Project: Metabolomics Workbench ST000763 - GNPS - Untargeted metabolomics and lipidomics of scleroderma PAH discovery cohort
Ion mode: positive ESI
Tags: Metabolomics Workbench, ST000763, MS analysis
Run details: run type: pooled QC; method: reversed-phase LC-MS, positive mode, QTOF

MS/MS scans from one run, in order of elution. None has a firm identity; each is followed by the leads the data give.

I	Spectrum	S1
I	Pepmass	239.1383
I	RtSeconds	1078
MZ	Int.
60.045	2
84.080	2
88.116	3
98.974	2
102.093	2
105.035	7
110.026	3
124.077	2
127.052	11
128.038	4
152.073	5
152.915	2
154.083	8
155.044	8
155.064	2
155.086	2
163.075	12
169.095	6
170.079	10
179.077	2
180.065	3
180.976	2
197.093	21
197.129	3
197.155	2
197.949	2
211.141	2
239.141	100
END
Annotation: Precursor loses C2H2O to 197.129, C3H6 to 197.093, C3H9N to 180.065. Fragments with one fitting formula: 124.077 C7H10NO+, 60.045 C2H6NO+.

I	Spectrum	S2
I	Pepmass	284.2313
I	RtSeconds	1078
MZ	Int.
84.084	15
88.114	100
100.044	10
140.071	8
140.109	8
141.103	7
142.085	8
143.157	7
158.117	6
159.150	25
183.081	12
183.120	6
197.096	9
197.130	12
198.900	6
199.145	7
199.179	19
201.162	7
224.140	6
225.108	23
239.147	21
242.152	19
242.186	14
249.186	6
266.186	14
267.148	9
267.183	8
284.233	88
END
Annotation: Precursor loses C3H6 to 242.186. Fragments with one fitting formula: 159.150 C8H19N2O+.

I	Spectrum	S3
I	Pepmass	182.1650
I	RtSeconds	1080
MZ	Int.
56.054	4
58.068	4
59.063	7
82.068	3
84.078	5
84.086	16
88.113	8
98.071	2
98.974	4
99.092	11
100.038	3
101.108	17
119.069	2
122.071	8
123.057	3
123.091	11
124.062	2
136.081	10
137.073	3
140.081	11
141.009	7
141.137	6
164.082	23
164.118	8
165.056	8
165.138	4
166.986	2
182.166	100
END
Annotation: Ion formula probably C10H20N3+. This scan alone may not settle the call.

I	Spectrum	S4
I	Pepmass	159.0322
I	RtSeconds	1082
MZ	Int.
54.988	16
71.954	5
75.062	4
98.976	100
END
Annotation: Likely inorganic or metal-containing ion. Estimated probability 0.80.

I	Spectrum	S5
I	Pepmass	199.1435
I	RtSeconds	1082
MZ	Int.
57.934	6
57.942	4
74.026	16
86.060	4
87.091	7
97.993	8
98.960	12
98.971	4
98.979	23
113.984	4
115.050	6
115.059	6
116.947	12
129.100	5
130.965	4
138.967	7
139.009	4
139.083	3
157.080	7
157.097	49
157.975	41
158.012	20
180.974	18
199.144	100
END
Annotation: Ion formula probably C10H19N2O2+. This scan alone may not settle the call.

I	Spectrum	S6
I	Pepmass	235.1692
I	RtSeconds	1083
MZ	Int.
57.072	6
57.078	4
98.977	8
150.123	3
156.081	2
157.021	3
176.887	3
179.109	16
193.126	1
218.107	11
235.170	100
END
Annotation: Ion formula probably C15H23O2+. This scan alone may not settle the call.

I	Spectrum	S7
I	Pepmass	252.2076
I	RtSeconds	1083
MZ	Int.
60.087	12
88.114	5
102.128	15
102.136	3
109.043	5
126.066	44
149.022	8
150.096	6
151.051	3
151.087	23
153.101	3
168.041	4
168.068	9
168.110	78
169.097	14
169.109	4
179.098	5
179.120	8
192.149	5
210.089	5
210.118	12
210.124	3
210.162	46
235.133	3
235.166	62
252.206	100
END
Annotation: Precursor loses C3H6 to 210.162. Fragments with one fitting formula: 126.066 C5H8N3O+, 102.128 C6H16N+.

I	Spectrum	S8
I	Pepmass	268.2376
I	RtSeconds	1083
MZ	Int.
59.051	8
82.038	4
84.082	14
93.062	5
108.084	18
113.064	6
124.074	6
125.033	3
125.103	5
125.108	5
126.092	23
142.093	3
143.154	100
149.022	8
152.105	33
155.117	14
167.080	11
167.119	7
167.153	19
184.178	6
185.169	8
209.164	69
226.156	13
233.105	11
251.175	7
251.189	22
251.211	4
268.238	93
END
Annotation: Ion formula probably C15H30N3O+. This ion alone may not settle the call.

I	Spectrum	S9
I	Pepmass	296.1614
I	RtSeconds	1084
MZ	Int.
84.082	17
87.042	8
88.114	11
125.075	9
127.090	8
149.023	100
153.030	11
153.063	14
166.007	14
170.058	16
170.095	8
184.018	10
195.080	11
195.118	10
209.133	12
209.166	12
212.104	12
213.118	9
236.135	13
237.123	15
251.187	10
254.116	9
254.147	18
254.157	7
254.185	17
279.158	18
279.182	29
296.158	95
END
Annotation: Fragments with one fitting formula: 153.030 C6H5N2O3+, 84.082 C5H10N+. Formula candidates: C12H27NO5P+ (52% of fragment height).

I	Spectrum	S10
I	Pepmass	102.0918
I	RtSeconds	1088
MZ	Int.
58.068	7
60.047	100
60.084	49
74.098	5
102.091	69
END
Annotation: Ion formula probably C5H12NO+.

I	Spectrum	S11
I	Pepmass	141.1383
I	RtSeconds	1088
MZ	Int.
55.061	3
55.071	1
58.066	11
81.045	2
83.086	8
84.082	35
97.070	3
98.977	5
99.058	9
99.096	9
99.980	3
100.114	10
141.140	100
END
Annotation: Ion formula probably C8H17N2+. This scan alone may not settle the call.

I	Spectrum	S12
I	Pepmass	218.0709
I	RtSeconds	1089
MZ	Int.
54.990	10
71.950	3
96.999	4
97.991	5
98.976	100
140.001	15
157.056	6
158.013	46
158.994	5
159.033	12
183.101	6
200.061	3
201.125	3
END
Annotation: Reads as calcium adduct ion (CaC7H16NO4+). Estimated probability 0.62.

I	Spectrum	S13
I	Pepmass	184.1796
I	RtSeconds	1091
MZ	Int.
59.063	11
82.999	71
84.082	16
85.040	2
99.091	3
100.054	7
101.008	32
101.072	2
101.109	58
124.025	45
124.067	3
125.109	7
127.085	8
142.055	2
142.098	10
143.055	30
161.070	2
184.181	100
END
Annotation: Ion formula probably C10H22N3+. This spectrum alone may not be enough to confirm it. Some main peaks are unassigned, so the spectrum may be mixed.

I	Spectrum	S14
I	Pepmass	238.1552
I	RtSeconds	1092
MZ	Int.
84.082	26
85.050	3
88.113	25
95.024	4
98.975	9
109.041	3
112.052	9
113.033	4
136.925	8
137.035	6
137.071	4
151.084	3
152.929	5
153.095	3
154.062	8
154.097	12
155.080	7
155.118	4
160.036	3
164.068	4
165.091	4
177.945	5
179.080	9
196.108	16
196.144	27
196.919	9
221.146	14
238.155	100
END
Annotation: Ion formula probably C12H20N3O2+. This ion alone may not settle the call.

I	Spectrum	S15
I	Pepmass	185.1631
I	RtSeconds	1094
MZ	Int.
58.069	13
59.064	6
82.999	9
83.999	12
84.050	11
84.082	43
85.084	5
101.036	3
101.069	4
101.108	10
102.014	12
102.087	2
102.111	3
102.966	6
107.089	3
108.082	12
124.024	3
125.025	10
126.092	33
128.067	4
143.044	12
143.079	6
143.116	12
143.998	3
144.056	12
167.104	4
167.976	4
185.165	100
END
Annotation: Ion formula probably C10H21N2O+.
